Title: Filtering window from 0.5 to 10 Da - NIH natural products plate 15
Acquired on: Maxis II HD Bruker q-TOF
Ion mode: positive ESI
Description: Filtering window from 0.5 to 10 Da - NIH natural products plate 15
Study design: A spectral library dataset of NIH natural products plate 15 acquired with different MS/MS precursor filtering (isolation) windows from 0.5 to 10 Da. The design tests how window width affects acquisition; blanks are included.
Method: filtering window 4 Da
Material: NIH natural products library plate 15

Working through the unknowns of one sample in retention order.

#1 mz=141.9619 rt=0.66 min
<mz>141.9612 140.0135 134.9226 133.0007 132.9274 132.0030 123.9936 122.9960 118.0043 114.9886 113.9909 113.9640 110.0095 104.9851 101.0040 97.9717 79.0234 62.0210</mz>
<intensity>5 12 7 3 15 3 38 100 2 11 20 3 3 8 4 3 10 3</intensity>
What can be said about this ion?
Reads as inorganic or metal-containing ion. A better scan would help confirm this.

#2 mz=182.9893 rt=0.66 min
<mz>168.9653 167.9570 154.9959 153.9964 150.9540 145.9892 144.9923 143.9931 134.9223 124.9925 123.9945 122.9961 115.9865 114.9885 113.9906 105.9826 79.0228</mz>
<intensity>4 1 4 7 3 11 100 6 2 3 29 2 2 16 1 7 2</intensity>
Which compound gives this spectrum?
Reads as inorganic or metal-containing ion. A better scan would help confirm this.

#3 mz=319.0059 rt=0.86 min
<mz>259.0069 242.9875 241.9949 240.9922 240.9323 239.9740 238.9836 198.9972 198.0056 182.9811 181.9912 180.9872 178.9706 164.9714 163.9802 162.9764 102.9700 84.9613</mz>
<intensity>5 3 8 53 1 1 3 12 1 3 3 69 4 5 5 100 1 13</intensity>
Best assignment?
Reads as inorganic or metal-containing ion.

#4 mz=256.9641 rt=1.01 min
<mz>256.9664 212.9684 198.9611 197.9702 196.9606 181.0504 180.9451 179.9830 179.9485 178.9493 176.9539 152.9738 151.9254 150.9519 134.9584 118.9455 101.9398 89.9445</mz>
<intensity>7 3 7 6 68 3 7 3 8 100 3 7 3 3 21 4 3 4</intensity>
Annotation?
Reads as inorganic or metal-containing ion.

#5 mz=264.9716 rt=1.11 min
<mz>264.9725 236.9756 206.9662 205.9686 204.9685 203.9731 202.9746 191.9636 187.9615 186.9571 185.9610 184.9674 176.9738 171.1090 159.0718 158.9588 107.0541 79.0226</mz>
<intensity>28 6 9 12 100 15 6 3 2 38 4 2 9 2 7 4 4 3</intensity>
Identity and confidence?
Reads as inorganic or metal-containing ion.

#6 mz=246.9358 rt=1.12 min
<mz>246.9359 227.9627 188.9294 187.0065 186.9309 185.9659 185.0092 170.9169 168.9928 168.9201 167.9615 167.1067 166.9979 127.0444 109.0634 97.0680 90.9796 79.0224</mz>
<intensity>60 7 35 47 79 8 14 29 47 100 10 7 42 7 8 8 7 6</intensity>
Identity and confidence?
Reads as inorganic or metal-containing ion.

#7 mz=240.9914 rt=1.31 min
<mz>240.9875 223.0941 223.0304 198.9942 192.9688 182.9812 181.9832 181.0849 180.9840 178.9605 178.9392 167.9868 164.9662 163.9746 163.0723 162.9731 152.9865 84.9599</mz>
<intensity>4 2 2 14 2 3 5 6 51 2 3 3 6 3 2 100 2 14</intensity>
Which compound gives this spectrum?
Reads as inorganic or metal-containing ion.

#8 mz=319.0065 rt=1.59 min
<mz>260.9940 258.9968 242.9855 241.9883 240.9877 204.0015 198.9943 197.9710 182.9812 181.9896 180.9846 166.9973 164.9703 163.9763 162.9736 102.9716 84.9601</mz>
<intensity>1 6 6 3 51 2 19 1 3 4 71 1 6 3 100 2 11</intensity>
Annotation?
Reads as inorganic or metal-containing ion.
